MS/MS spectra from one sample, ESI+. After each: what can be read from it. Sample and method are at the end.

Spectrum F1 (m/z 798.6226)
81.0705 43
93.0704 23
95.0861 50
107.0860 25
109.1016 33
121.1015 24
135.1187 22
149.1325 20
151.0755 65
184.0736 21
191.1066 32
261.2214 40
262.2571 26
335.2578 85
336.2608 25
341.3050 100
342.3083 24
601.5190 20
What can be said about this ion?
Low-mass fragments fit 149.1325 C11H17+, 121.1015 C9H13+, 109.1016 C8H13+, 107.0860 C8H11+, 95.0861 C7H11+, 93.0704 C7H9+, 81.0705 C6H9+. No confident formula. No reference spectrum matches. RT = 7.5 min

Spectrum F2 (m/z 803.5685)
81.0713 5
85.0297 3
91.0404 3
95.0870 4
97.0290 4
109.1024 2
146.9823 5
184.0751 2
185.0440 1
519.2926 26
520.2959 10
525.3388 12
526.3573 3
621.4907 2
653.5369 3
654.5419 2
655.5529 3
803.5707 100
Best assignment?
Composition C44H81N2NaO7P+; not identified further. This scan alone may not settle the call. RT = 7.5 min

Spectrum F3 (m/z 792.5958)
185.0418 1 C6H10NaO5+
198.9746 1
335.2590 1 C21H35O3+
376.3183 1 C22H43NNaO2+
482.3089 3 C24H45NNaO7+
483.3112 1
612.5350 1 C38H71NNaO3+
630.5420 1 C38H73NNaO4+
792.5959 100 C44H83NNaO9+ (precursor)
Best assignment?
Likely formula C44H83NO9 ([M+Na]+, ion C44H83NNaO9+). RT = 7.5 min

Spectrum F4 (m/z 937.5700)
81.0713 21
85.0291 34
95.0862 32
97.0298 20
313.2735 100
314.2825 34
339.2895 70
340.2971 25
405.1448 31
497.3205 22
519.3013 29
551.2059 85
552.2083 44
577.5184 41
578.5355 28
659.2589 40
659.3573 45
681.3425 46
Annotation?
Low-mass fragments fit 95.0862 C7H11+, 85.0291 C4H5O2+. No confident formula. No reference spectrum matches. RT = 7.5 min

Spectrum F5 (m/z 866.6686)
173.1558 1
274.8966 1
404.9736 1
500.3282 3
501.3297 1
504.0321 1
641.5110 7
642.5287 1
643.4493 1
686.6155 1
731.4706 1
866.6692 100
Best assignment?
Tentative composition C48H93NNaO10+. RT = 7.5 min

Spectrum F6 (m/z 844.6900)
81.0705 14 C6H9+
93.0704 10 C7H9+
95.0860 14 C7H11+
109.1017 13 C8H13+
245.2268 11 C18H29+
250.2567 8
262.2529 71 C18H32N+
263.2606 12
280.2635 65 C18H34NO+
281.2677 14
298.2739 24 C18H36NO2+
646.6120 18 C42H80NO3+
647.6205 11
664.6241 100 C42H82NO4+
665.6279 61
666.6293 10
682.6319 30
683.6379 17 C46H83O3+
Annotation?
A weak lead: HexCer 42:1;O4, C48H93NO10, [M+H]+. RT = 7.5 min

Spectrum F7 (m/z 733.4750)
79.0555 4
81.0705 19 C6H9+
83.0869 4
93.0713 5
95.0861 13 C7H11+
107.0871 5
109.1018 9 C8H13+
123.1184 5
134.9819 100 CH5NaO4P+
184.0735 20 C9H12O4+•
453.2382 8 C22H39NaO6P+
599.5056 15 C39H67O4+
600.5184 5
601.5270 5
621.4850 81
622.4894 41
623.4979 21
733.4690 28
Best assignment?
Tentatively CCCCCC=CCC=CCCCCCCCC(=O)OCC(COP(=O)(O)OC)OC(=O)CCCCCCCC=CCC=CCCCCC or a related isomer (C40H71O8P, [M+Na]+). This scan alone may not settle the call. RT = 7.5 min.
Chance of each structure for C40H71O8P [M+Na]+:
CCCCCC=CCC=CCCCCCCCC(=O)OCC(COP(=O)(O)OC)OC(=O)CCCCCCCC=CCC=CCCCCC 57%
CCC=CCC=CCC=CCCCCCCCCCC(=O)OC(COC(=O)CCCCCCCC=CCCCCCC)COP(=O)(O)OC 3%
none of these 40%

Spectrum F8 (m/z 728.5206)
79.0549 10 C6H7+
81.0705 42 C6H9+
83.0862 7 C6H11+
91.0547 7 C7H7+
93.0704 11 C7H9+
95.0860 36 C7H11+
107.0858 9 C8H11+
109.1016 17 C8H13+
121.1030 11
123.1171 9 C9H15+
133.1015 8 C10H13+
169.0262 10 C4H10O5P+
184.0733 6 C5H15NO4P+
263.2368 9 C18H31O+
599.5036 100 C39H67O4+
600.5071 56
601.5168 26
728.5249 6 C40H75NO8P+ (precursor)
Best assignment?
Likely CCCCCC=CCC=CCCCCCCCC(=O)OCC(COP(=O)(O)OC)OC(=O)CCCCCCCC=CCC=CCCCCC or a close isomer (C40H71O8P, [M+NH4]+). RT = 7.5 min.
Chance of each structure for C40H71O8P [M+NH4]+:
CCCCCC=CCC=CCCCCCCCC(=O)OCC(COP(=O)(O)OC)OC(=O)CCCCCCCC=CCC=CCCCCC 72%
CCC=CCC=CCC=CCCCCCCCCCC(=O)OC(COC(=O)CCCCCCCC=CCCCCCC)COP(=O)(O)OC 3%
none of these 25%

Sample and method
Organism: Zea mays
Mass spectrometer: Q-Exactive
This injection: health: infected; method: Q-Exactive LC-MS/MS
Dataset: 3D-Maize I
Tags: Maize, Metabolomics, LC-MS/MS
